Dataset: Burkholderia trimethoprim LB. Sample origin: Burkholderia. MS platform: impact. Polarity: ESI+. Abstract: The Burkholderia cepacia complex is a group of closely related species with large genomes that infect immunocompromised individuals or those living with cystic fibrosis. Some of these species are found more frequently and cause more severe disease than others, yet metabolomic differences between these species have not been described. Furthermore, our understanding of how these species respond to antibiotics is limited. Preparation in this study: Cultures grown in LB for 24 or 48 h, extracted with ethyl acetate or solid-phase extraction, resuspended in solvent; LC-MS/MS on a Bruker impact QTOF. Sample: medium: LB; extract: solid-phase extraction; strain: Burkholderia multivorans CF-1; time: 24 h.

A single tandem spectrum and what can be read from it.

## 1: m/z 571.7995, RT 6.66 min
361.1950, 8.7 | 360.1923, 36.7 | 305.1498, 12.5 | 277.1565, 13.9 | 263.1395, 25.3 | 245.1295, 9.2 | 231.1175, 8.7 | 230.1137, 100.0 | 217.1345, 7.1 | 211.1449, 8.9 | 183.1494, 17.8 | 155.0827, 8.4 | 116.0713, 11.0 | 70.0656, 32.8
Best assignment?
Small ions: 116.0713 C5H10NO2+, 70.0656 C4H8N+. Commonly read as 70.0656 (proline immonium), though other structures fit.
